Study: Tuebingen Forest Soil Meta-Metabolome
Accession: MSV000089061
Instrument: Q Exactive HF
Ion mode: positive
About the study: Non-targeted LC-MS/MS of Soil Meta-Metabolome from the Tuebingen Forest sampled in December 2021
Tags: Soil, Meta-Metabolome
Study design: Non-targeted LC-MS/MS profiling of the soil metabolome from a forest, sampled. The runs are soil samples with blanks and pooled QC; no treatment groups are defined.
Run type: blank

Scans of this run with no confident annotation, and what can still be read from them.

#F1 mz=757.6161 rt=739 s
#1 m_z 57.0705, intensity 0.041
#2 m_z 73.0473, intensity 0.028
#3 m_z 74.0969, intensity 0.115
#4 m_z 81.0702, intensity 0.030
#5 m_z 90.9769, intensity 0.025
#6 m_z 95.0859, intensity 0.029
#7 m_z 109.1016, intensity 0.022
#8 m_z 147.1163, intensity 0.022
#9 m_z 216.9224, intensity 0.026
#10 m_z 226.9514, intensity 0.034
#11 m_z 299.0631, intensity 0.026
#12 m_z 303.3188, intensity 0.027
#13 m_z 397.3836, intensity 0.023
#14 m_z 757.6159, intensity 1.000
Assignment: Ion formula probably C42H86NaO9+. This ion alone may not settle the call.

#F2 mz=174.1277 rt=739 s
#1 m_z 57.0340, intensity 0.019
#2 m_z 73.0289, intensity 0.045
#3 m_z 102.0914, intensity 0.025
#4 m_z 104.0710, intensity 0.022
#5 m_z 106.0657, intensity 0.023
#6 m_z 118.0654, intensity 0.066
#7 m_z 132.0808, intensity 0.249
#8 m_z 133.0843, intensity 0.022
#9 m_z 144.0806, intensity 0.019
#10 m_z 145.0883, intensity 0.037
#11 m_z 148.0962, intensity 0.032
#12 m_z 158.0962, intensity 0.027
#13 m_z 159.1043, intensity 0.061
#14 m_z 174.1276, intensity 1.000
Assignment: [M+H]+ of C12H15N, probably 2,2,4-Trimethyl-1,2-dihydroquinoline, CC1=CC(C)(C)Nc2ccccc21. Class: Quinolines and derivatives.
Ranked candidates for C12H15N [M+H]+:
  2,2,4-Trimethyl-1,2-dihydroquinoline, CC1=CC(C)(C)Nc2ccccc21 74%
  other 26%
Peaks:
  106.0657: C7H8N+ (loss of C5H8)
  118.0654: C8H8N+ (loss of C4H8)
  132.0808: C9H10N+ (loss of C3H6)
  144.0806: C10H10N+ (loss of C2H6)
  145.0883: C10H11N+•
  158.0962: C11H12N+ (loss of CH4)
  159.1043: C11H13N+•
  174.1276: C12H16N+ (precursor)

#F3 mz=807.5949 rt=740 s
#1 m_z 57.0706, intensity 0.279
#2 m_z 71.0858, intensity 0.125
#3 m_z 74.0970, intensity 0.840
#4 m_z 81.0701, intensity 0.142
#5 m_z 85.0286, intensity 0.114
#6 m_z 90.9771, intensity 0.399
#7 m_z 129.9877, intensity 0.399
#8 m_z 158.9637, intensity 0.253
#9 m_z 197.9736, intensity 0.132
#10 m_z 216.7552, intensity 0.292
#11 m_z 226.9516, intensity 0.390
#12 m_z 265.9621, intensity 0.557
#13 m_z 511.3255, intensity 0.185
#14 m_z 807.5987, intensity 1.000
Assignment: Small ions: 85.0286 C4H5O2+, 81.0701 C6H9+, 74.0970 C4H12N+, 71.0858 C5H11+.

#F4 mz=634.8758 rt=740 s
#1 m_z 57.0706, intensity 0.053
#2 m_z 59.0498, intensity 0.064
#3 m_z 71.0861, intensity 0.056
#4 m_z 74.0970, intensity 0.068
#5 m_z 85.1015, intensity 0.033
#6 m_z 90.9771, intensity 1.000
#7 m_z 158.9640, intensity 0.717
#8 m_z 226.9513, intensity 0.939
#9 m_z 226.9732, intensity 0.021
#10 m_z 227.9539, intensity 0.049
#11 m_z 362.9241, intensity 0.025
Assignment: Likely inorganic or metal-containing ion.

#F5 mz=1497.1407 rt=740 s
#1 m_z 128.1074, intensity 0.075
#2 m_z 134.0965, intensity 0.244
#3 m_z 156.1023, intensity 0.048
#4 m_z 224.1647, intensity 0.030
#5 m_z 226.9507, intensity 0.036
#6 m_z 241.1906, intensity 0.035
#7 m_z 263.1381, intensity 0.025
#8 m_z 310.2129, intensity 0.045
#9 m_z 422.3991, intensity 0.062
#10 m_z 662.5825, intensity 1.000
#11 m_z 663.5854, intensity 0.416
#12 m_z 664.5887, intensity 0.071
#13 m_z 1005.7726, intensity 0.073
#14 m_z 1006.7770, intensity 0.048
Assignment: Small ions: 134.0965 C9H12N+, 128.1074 C7H14NO+.

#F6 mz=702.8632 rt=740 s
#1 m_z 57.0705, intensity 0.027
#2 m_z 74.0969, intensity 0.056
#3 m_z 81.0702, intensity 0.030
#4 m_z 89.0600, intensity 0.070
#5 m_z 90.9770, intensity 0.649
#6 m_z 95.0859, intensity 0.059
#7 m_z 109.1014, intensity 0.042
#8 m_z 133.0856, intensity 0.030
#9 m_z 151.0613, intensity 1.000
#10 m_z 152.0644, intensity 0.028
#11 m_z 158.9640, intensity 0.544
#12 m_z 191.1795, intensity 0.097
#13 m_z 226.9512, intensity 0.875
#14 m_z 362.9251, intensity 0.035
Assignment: Small ions: 95.0859 C7H11+, 89.0600 C4H9O2+, 74.0969 C4H12N+.

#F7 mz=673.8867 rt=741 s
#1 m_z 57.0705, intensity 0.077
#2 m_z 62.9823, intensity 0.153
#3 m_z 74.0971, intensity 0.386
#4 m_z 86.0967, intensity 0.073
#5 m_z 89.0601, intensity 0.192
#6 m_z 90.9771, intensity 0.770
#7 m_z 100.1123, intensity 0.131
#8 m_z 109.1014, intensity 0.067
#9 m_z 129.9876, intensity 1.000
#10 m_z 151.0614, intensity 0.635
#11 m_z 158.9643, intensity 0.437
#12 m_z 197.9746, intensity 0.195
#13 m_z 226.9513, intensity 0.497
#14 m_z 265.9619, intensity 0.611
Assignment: Likely inorganic or metal-containing ion.

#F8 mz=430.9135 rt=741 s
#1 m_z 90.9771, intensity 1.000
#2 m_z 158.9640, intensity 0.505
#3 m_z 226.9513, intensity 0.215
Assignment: Likely salt cluster ion: C6H6O12Na7+.

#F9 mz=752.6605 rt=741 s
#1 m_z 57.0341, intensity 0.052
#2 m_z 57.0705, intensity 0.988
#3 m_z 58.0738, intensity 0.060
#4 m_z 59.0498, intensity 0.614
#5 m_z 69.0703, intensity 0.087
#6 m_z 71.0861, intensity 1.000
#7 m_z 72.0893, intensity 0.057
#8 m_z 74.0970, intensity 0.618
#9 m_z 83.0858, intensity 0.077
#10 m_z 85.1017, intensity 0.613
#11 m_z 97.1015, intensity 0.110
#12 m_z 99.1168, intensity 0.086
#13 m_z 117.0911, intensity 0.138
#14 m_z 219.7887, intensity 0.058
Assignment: Ion formula probably C42H90NO9+. Class: Organooxygen compounds.
Peaks:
  57.0341: C3H5O+
  57.0705: C4H9+
  59.0498: C3H7O+
  69.0703: C5H9+
  71.0861: C5H11+
  83.0858: C6H11+
  85.1017: C6H13+
  97.1015: C7H13+
  99.1168: C7H15+
  117.0911: C6H13O2+

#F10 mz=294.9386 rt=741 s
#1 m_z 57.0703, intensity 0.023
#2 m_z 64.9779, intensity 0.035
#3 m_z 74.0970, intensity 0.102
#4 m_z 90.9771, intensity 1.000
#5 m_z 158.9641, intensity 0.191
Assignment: Likely inorganic or metal-containing ion.

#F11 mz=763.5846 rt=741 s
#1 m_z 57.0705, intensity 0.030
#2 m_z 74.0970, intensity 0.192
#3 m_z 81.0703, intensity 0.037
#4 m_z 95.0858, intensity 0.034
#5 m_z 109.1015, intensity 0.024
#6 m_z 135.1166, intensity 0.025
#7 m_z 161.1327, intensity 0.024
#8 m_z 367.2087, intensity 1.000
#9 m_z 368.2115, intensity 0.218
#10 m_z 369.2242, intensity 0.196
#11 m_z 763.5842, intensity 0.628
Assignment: C47H80NaO6+; most likely C47H80O6 as [M+Na]+. No structure assigned.

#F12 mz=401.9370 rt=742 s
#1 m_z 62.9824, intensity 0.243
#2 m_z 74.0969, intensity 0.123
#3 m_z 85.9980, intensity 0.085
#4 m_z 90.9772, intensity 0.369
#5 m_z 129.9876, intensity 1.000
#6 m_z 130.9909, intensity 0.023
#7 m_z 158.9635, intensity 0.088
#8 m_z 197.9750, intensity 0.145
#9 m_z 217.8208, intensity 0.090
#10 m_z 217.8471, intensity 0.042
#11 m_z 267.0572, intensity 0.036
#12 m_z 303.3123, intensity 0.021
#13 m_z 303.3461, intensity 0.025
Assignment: Likely inorganic or metal-containing ion.

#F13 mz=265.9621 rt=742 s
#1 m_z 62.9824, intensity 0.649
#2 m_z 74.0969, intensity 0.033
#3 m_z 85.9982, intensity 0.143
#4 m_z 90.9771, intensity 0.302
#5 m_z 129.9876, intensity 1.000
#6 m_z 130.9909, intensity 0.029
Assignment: Likely inorganic or metal-containing ion.

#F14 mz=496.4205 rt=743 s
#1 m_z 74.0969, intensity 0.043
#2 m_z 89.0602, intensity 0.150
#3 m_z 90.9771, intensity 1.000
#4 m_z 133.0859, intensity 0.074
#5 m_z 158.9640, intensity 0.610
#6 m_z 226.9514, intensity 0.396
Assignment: Ion formula probably C26H58NO7+. Much of the strong signal is not assigned to this ion.

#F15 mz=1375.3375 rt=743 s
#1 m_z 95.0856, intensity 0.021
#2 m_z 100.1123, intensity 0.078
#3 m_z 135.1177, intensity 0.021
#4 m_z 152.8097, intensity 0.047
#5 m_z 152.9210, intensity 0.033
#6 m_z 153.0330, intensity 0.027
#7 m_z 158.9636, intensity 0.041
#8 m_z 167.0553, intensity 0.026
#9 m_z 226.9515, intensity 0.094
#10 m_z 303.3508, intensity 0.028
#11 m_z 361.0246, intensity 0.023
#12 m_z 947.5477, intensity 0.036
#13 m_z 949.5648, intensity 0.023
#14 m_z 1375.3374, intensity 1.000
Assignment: Small ions: 100.1123 C6H14N+, 95.0856 C7H11+.

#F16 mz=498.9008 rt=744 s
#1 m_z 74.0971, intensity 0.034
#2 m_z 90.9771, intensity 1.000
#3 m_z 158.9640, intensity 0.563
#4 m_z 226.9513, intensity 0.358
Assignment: Likely salt cluster ion: C7H3O10F6Na6+.

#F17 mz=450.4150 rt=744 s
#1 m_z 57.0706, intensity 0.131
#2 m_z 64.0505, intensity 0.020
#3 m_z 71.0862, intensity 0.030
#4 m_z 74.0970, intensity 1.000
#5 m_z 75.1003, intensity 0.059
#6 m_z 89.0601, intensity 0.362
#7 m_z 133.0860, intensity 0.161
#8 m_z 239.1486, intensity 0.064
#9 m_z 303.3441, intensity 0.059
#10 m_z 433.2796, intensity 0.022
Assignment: Ion formula probably C25H56NO5+.
Peaks:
  57.0706: C4H9+

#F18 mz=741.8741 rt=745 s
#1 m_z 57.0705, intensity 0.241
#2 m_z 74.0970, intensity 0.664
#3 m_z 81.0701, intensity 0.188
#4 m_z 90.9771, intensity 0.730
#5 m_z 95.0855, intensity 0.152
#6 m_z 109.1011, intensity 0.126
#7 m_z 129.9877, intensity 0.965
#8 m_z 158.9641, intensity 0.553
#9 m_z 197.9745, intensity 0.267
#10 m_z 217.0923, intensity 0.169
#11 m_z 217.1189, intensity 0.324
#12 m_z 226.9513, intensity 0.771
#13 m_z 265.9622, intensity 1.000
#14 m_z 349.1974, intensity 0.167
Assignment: Small ions: 109.1011 C8H13+, 95.0855 C7H11+, 81.0701 C6H9+, 74.0970 C4H12N+, 57.0705 C4H9+.

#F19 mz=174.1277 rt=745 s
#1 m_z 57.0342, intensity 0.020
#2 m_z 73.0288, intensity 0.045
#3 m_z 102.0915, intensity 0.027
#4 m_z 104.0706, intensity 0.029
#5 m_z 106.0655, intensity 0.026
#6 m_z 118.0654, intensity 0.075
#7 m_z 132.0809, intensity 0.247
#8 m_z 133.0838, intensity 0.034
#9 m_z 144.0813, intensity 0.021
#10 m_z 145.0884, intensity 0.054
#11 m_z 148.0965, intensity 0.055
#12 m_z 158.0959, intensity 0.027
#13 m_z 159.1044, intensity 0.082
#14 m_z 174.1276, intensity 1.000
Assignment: [M+H]+ of C12H15N, probably 2,2,4-Trimethyl-1,2-dihydroquinoline, CC1=CC(C)(C)Nc2ccccc21.
Ranked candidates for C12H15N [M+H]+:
  2,2,4-Trimethyl-1,2-dihydroquinoline, CC1=CC(C)(C)Nc2ccccc21 73%
  other 27%
Peaks:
  106.0655: C7H8N+ (loss of C5H8)
  118.0654: C8H8N+ (loss of C4H8)
  132.0809: C9H10N+ (loss of C3H6)
  144.0813: C10H10N+ (loss of C2H6)
  145.0884: C10H11N+•
  158.0959: C11H12N+ (loss of CH4)
  159.1044: C11H13N+•
  174.1276: C12H16N+ (precursor)

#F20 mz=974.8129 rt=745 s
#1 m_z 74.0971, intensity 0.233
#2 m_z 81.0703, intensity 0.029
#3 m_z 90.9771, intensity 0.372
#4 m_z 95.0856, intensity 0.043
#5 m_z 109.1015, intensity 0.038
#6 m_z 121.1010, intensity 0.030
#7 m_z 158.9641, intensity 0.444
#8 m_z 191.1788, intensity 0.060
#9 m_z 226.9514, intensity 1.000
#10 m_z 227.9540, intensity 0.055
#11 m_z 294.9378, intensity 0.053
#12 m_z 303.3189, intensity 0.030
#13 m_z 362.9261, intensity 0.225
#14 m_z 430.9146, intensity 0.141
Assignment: Likely salt cluster ion: C14H10O24F6Na13+. A better scan would help confirm this.

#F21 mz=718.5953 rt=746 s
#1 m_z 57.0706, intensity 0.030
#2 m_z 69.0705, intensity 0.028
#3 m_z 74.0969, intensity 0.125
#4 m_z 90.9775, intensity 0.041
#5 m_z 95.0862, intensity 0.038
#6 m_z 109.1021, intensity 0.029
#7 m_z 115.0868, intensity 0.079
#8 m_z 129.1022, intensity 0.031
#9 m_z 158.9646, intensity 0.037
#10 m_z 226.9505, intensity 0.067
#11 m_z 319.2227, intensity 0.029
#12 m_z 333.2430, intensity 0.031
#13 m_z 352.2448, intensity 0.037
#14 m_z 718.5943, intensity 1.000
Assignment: Ion formula probably C42H81NNaO6+. This ion alone may not settle the call.

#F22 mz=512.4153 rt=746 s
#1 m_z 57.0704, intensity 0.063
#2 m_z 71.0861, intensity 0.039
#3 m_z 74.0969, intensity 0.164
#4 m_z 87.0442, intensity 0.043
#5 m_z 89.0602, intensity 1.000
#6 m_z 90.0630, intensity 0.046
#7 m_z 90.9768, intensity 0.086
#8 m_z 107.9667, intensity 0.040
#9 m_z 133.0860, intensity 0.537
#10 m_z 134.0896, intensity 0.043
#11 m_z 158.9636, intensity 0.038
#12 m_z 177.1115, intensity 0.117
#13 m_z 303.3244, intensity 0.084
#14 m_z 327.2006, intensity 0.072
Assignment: [M+NH4]+ of C26H54O8; a weak lead is Dodecylheptaglycol, CCCCCCCCCCCCOCCOCCOCCOCCOCCOCCOCCO or something close to it. Class: Organooxygen compounds.
Ranked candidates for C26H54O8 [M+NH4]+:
  Dodecylheptaglycol, CCCCCCCCCCCCOCCOCCOCCOCCOCCOCCOCCO 58%
  other 42%
Peaks:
  57.0704: C4H9+
  87.0442: C4H7O2+
  89.0602: C4H9O2+
  133.0860: C6H13O3+

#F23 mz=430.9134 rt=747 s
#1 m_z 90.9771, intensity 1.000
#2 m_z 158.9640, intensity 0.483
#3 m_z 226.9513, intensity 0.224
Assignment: Likely salt cluster ion: C6H6O12Na7+.

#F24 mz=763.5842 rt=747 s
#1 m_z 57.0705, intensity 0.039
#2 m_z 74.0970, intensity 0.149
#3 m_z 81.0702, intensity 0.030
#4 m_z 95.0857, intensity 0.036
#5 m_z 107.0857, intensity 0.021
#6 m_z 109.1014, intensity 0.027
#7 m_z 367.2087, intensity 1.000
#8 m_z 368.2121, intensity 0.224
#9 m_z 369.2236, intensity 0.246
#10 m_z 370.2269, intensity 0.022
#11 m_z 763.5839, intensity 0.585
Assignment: C47H80NaO6+; most likely C47H80O6 as [M+Na]+. No structure assigned.

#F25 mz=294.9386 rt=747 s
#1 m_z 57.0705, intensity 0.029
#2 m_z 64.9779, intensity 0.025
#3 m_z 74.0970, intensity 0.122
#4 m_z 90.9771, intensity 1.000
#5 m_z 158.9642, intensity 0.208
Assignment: Likely inorganic or metal-containing ion.

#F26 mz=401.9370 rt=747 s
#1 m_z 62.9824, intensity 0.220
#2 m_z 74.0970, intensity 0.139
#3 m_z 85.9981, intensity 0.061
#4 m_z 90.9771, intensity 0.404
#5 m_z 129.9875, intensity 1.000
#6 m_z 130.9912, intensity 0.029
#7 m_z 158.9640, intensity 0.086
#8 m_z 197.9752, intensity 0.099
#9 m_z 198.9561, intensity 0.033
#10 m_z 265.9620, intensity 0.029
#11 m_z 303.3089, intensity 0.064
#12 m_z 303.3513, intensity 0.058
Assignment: Likely inorganic or metal-containing ion.

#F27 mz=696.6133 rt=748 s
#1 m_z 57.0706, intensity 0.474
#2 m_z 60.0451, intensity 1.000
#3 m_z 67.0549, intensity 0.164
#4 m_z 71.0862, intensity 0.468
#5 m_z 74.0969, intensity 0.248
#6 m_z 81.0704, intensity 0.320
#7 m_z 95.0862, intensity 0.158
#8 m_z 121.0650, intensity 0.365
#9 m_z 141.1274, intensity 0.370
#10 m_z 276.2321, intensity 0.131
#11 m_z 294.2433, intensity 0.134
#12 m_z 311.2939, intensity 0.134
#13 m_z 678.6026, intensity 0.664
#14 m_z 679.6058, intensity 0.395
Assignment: Ion formula probably C42H82NO6+.
Peaks:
  57.0706: C4H9+
  60.0451: C2H6NO+
  67.0549: C5H7+
  71.0862: C5H11+
  74.0969: C4H12N+
  81.0704: C6H9+
  95.0862: C7H11+
  121.0650: C8H9O+
  141.1274: C9H17O+
  276.2321: C18H30NO+
  294.2433: C18H32NO2+

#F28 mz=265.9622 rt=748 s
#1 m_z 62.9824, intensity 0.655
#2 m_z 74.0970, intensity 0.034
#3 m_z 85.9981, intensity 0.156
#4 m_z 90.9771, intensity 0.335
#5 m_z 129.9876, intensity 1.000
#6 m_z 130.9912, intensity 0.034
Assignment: Likely inorganic or metal-containing ion.

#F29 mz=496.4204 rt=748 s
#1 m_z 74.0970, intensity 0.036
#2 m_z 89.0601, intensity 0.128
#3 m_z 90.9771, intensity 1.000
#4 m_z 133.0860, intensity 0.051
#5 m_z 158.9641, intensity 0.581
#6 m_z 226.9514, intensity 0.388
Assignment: Ion formula probably C26H58NO7+. Much of the strong signal is not assigned to this ion.
